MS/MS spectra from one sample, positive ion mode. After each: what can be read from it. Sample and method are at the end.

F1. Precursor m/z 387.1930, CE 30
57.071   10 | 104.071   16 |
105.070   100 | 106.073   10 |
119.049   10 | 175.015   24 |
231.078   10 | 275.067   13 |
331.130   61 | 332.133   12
By mass alone: 105.070 C8H9+, 104.071 C4H10NO2+. Formula: undetermined. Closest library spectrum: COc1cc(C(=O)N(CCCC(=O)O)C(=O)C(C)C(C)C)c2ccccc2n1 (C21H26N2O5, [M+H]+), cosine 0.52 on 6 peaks; too weak to name it. Elutes at 567 s.

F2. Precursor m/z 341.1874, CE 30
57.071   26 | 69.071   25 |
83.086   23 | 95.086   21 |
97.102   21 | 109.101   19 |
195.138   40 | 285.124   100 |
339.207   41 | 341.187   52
Mass differences fit C4H8 to 285.124. By mass alone: 109.101 C8H13+, 97.102 C7H13+, 95.086 C7H11+, 83.086 C6H11+, 69.071 C5H9+. Formula: undetermined. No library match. The spectrum may be mixed. Elutes at 568 s.

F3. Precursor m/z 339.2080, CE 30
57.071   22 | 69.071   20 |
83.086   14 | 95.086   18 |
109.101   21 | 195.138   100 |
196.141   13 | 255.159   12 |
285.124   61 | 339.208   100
By mass alone: 109.101 C8H13+, 95.086 C7H11+, 83.086 C6H11+, 69.071 C5H9+. Formula: undetermined. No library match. The spectrum may be mixed. Elutes at 569 s.

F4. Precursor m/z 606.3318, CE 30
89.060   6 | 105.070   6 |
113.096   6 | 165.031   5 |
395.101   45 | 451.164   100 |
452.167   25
By mass alone: 113.096 C7H13O+, 105.070 C8H9+, 89.060 C4H9O2+. Formula: undetermined. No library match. Elutes at 569 s.

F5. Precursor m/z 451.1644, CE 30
165.031   100 = C5H10O4P+ | 175.015   8 = C6H8O4P+ |
183.041   8 = C5H12O5P+ | 241.062   8 |
337.023   16 | 339.039   34 = C11H17O8P2+ |
393.085   17 | 395.101   98 = C15H25O8P2+ (loss of C4H8) |
396.105   15 | 451.163   10 = precursor
Best ion formula, uncertain: C19H33O8P2+. Confidence 0.51. Elutes at 570 s.

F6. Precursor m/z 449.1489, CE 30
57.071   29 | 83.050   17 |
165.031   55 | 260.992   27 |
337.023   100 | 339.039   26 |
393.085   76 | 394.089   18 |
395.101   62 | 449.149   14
Best ion formula, uncertain: C19H31O8P2+. This scan alone may not settle the call. Elutes at 570 s.

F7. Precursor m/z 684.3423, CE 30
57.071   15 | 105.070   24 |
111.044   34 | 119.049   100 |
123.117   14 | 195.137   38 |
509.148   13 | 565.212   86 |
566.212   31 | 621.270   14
By mass alone: 111.044 C6H7O2+, 105.070 C8H9+. Formula: undetermined. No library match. Elutes at 570 s.

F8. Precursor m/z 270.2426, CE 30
57.071   26 = C4H9+ | 69.071   29 = C5H9+ |
71.086   15 = C5H11+ | 83.086   19 = C6H11+ |
88.040   80 = C3H6NO2+ | 95.086   15 = C7H11+ |
109.101   34 = C8H13+ | 111.117   16 = C8H15+ |
123.117   14 | 270.242   100 = precursor
Ion C16H32NO2+, likely [M+H]+ of C16H31NO2; structure open. Confidence 0.84. Elutes at 572 s.

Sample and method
Organism: Cricetulus griseus
Acquired on: Thermo Q Exactive Orbitrap
Extract: acidified chloroform/methanol (1:2)
Material: Golgi membrane from CHO cells
Run details: Golgi membrane sample; chromatography: Reversed phase; ACQUITY BEH C8 column (2.1 × 100 mm, 1.7 µm)
Study: Analysis of short chain phosphatidylcholine (PC) on the Golgi membrane
